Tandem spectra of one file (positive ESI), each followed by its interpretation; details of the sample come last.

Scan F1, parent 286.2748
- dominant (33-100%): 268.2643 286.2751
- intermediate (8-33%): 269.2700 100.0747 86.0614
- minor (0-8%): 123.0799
C17H36NO2+; most likely C17H35NO2 as [M+H]+. No structure assigned. A better scan would help confirm this. RT = 362 s.
Fragment ions: 100.0747 = C5H10NO+; 123.0799 = C8H11O+; 268.2643 = C17H34NO+ loss of H2O; 286.2751 = C17H36NO2+ (precursor)

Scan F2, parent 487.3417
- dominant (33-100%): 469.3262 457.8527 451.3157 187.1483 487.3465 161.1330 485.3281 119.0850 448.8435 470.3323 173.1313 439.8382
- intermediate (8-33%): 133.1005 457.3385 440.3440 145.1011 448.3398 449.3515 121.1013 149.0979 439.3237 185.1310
Ion formula C30H47O5+; adduct and structure open. RT = 370 s

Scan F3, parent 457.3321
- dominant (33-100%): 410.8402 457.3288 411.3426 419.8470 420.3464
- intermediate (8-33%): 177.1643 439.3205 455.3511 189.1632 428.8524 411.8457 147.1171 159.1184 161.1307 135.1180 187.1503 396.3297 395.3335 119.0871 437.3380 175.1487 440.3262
Tentative composition C29H45O4+. Some main peaks are unassigned, so the spectrum may be mixed. RT = 376 s

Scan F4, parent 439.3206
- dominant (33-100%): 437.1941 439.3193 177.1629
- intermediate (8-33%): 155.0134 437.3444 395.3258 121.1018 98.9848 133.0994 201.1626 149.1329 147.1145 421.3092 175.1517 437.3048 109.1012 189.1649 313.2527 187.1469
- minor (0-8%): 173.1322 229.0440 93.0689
Tentative composition C29H43O3+. RT = 374 s

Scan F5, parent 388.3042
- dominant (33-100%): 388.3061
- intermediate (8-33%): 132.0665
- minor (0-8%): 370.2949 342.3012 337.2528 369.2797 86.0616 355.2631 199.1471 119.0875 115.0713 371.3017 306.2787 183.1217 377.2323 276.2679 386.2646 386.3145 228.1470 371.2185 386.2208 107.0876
Tentative composition C21H42NO5+. A better scan would help confirm this. RT = 376 s

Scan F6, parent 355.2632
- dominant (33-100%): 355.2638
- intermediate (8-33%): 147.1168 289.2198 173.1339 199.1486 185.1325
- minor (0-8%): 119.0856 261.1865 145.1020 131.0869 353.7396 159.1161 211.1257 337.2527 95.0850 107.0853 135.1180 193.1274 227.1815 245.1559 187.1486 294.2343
Ion formula C24H35O2+; adduct and structure open. RT = 369 s

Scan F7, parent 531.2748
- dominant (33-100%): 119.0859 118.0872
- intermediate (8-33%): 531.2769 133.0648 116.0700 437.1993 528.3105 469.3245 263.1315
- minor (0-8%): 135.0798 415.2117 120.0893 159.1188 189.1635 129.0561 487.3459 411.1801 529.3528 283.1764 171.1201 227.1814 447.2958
By mass alone: 119.0859 C9H11+, 118.0872 C5H12NO2+, 116.0700 C5H10NO2+. Formula: undetermined. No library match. RT = 368 s

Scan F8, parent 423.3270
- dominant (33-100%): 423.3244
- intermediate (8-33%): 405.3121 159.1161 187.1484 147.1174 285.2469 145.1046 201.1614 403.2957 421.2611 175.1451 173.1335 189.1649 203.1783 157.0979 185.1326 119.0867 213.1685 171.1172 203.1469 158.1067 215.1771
Ion formula C29H43O2+; adduct and structure open. RT = 364 s

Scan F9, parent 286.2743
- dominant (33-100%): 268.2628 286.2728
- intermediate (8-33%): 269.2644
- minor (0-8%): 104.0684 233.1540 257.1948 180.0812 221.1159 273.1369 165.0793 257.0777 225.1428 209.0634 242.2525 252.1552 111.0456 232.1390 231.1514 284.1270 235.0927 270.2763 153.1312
C17H36NO2+; most likely C17H35NO2 as [M+H]+. No structure assigned. RT = 363 s.
Fragment ions: 268.2628 = C17H34NO+ loss of H2O; 286.2728 = C17H36NO2+ (precursor)

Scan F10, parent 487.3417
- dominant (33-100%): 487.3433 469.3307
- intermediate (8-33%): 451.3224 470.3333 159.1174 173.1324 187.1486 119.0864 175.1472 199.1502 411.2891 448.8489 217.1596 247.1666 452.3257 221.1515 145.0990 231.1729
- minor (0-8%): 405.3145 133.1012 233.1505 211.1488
C30H47O5+; most likely C30H46O5 as [M+H]+. No structure assigned. RT = 366 s.
Ranked candidates for C30H46O5 [M+H]+: CC1=C2C3=CCC4C5(C)CCC(O)C(C)(C=O)C5CCC4(C)C3(C)CC(O)C2(CO)C(O)CC1C 0.07; actinidic acid, C=C1CCC2(C(=O)O)CCC3(C)C(=CCC4C5(C)CC(O)C(O)C(C)(CO)C5CCC43C)C2C1C 0.06; not listed 0.87
Fragment ions: 119.0864 = C9H11+; 133.1012 = C10H13+; 159.1174 = C12H15+; 173.1324 = C13H17+; 175.1472 = C13H19+; 187.1486 = C14H19+; 211.1488 = C16H19+; 217.1596 = C15H21O+; 231.1729 = C16H23O+; 405.3145 = C29H41O+ loss of CH6O4; 411.2891 = C27H39O3+ loss of C3H8O2; 451.3224 = C30H43O3+ loss of 2 H2O; 469.3307 = C30H45O4+ loss of H2O; 487.3433 = C30H47O5+ (precursor)

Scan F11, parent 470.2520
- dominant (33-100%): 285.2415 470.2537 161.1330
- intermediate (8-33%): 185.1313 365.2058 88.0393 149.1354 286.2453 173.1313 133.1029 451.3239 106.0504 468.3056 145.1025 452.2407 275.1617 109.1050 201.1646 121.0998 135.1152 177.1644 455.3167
A weak lead: LPS 14:0, C20H40NO9P, [M+H]+. A better scan would help confirm this. RT = 375 s.
Fragment ions: 88.0393 = C3H6NO2+; 106.0504 = C3H8NO3+; 145.1025 = C11H13+; 161.1330 = C12H17+; 173.1313 = C13H17+; 177.1644 = C13H21+; 185.1313 = C14H17+; 201.1646 = C15H21+; 285.2415 = C17H33O3+; 365.2058 = C17H34O6P+; 452.2407 = C20H39NO8P+ loss of H2O; 470.2537 = C20H41NO9P+ (precursor)

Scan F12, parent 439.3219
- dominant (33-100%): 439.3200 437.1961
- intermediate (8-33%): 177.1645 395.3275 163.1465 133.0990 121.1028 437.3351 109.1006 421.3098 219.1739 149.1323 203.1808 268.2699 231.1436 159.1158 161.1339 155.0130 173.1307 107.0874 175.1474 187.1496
Tentative composition C29H43O3+. A better scan would help confirm this. RT = 376 s

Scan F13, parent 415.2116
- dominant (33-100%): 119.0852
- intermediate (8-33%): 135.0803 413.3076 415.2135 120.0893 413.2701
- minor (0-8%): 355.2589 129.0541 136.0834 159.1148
C24H31O6+; most likely C24H30O6 as [M+H]+. No structure assigned. RT = 373 s.
Fragment ions: 119.0852 = C9H11+; 129.0541 = C6H9O3+; 135.0803 = C9H11O+; 415.2135 = C24H31O6+ (precursor)

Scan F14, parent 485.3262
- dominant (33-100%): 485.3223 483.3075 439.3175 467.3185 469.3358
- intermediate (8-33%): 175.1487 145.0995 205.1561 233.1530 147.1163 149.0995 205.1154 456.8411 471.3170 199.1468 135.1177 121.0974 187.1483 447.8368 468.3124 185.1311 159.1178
Ion formula C30H45O5+; adduct and structure open. RT = 374 s

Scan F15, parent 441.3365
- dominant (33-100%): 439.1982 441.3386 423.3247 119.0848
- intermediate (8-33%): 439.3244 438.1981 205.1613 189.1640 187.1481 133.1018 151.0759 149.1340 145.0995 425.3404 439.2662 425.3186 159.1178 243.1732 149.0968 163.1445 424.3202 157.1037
Tentative composition C29H45O3+. RT = 365 s

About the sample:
Sample origin: Mus musculus
Instrument: maXis
Sample metadata: treatment: control with PIC; material: cecum
Project: CalTech murine model autism study
